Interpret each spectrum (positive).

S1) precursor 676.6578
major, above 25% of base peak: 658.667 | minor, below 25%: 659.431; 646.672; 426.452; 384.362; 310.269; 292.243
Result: Tentative composition C44H86NO3+. Some main peaks are unassigned, so the spectrum may be mixed. Retention 3603 s.

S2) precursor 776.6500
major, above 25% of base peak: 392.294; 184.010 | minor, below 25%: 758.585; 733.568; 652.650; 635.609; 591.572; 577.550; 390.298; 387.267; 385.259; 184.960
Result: Tentative composition C44H91NO7P+. This scan alone may not settle the call. Some main peaks are unassigned, so the spectrum may be mixed. Retention 3598 s.

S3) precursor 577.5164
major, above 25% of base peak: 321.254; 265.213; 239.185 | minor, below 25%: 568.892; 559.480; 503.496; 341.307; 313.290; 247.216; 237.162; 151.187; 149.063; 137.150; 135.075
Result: The ion is C37H69O4+. This scan alone may not settle the call. Some main peaks are unassigned, so the spectrum may be mixed. Retention 3638 s.

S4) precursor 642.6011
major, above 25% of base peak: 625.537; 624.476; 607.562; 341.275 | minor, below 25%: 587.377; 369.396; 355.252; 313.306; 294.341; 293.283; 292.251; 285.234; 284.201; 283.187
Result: Ion C39H80NO5+, likely [M+NH4]+ of C39H76O5; structure open. Retention 3620 s.

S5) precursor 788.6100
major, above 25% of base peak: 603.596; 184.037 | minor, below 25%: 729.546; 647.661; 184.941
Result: Tentative composition C44H87NO8P+. This scan alone may not settle the call. Confidence 0.62. Retention 3653 s.

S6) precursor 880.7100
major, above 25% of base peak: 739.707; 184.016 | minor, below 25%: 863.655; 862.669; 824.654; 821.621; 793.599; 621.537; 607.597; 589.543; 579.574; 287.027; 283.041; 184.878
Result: Likely the lipid PC O-44:4 (C52H98NO7P, [M+H]+). This scan alone may not settle the call. Confidence 0.72. Retention 3580 s.

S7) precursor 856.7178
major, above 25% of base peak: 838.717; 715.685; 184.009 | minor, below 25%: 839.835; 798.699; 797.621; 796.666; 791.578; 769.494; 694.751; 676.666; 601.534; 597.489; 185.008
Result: Tentative composition C50H98NO9+. This scan alone may not settle the call. Retention 3590 s.

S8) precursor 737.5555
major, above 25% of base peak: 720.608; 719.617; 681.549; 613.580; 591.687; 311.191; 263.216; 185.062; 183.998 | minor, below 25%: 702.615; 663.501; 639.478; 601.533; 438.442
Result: Tentative composition C42H78N2O6P+. This scan alone may not settle the call. Retention 3694 s.

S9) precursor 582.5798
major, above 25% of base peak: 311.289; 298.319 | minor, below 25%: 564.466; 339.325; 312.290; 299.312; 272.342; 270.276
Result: The ion is C37H76NO3+. This scan alone may not settle the call. Retention 3599 s.

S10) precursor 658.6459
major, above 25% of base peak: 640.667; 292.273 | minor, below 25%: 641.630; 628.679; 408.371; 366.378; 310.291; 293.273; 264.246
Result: The ion is C44H84NO2+. This scan alone may not settle the call. Some main peaks are unassigned, so the spectrum may be mixed. Retention 3617 s.

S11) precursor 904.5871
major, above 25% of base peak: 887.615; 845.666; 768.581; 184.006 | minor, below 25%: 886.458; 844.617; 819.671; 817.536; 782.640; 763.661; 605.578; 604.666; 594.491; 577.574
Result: Tentative composition C47H87NO13P+. Some main peaks are unassigned, so the spectrum may be mixed. Retention 3695 s.

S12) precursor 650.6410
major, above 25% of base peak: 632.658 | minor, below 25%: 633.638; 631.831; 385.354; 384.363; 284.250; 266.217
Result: The ion is C42H84NO3+. This scan alone may not settle the call. Retention 3637 s.

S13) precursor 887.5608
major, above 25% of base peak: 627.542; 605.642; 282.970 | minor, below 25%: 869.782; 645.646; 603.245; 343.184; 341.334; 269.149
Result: Tentative composition C47H84O13P+. This scan alone may not settle the call. Retention 3624 s.

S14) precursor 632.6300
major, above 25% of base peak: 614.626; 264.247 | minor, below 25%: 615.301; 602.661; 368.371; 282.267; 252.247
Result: The ion is C42H82NO2+. This scan alone may not settle the call. Retention 3636 s.

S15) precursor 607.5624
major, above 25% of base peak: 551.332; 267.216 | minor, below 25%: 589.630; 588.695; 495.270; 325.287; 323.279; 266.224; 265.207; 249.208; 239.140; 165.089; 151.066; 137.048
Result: The ion is C39H75O4+. This scan alone may not settle the call. Retention 3613 s.

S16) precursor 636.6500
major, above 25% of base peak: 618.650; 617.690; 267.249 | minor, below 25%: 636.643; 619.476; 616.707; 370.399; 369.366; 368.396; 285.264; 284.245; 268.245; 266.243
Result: Reads as inorganic or metal-containing ion. This scan alone may not settle the call. Confidence 0.72. Retention 3644 s.

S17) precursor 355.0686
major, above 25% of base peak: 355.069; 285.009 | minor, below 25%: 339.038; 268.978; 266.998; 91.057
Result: Reads as siloxane background ion. Confidence 0.95. Retention 3674 s.

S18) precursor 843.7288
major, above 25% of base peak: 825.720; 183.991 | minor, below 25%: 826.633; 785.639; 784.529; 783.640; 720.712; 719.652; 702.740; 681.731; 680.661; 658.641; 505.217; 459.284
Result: Precursor loses H2O to 825.720. A weak lead: SM 44:1;O2, C49H99N2O6P, [M+H]+. This scan alone may not settle the call. Confidence 0.67. Retention 3677 s.

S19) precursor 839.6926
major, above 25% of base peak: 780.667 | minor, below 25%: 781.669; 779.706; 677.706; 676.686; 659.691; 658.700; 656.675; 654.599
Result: Tentative composition C47H97N2NaO6P+. This scan alone may not settle the call. Retention 3578 s.

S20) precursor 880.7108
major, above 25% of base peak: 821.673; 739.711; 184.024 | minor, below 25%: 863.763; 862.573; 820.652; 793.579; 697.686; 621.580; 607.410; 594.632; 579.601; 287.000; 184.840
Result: Tentative composition C52H99NO7P+. Retention 3645 s.

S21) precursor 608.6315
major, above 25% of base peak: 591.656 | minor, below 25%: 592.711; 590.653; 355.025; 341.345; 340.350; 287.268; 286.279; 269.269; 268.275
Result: The ion is C40H82NO2+. This scan alone may not settle the call. Some main peaks are unassigned, so the spectrum may be mixed. Retention 3629 s.

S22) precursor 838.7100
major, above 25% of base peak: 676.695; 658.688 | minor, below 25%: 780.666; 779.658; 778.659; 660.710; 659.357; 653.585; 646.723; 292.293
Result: The ion is C50H96NO8+. This scan alone may not settle the call. Retention 3591 s.

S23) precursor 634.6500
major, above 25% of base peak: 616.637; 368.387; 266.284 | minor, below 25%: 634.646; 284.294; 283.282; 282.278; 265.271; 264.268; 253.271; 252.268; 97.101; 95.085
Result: Fragment formulas: 616.637 C42H82NO+, 368.387 C24H50NO+, 284.294 C18H38NO+, 282.278 C18H36NO+, 266.284 C18H36N+, 264.268 C18H34N+. The ion is C42H84NO2+. Confidence 1.00. Retention 3650 s.
Possible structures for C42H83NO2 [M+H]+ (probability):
- N-[(E,2S,3R)-3-hydroxyoctadec-4-en-2-yl]tetracosanamide, CCCCCCCCCCCCCC=CC(O)C(C)NC(=O)CCCCCCCCCCCCCCCCCCCCCCC: 0.30
- none of these: 0.70

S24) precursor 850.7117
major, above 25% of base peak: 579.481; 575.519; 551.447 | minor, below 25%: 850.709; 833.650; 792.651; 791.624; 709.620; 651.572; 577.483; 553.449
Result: Tentative composition C51H96NO8+. This scan alone may not settle the call. Retention 3597 s.

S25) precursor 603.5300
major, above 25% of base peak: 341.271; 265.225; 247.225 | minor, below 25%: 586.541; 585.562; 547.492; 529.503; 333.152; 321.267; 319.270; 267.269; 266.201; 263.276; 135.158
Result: The ion is C39H71O4+. This scan alone may not settle the call. Retention 3688 s.

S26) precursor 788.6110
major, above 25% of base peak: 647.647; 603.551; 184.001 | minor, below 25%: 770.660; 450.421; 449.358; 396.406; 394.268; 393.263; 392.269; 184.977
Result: Tentative composition C44H87NO8P+. This scan alone may not settle the call. Retention 3589 s.

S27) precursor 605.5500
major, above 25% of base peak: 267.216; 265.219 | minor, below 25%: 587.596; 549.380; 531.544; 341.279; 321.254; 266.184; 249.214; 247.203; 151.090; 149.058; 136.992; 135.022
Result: Tentative composition C39H73O4+. This scan alone may not settle the call. Retention 3614 s.

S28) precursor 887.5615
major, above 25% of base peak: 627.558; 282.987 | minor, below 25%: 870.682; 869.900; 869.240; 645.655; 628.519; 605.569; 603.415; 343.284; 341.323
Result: A weak lead: PI 38:4, C47H83O13P, [M+H]+. This scan alone may not settle the call. Confidence 0.67. Retention 3685 s.

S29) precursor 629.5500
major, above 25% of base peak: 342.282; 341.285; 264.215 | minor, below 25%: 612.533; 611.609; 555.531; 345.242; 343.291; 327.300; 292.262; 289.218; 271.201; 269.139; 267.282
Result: Tentative composition C41H73O4+. This spectrum alone may not be enough to confirm it. Retention 3581 s.

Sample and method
Organism: Homo sapiens
Instrument: LTQ Orbitrap Velos
Preparation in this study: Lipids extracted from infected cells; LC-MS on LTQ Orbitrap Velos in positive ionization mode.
Strain: 2B4
Method: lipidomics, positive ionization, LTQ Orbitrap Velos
Treatment: mock infection
Material: cells
Time: 12 h post-infection
Dose: MOI 5
Study: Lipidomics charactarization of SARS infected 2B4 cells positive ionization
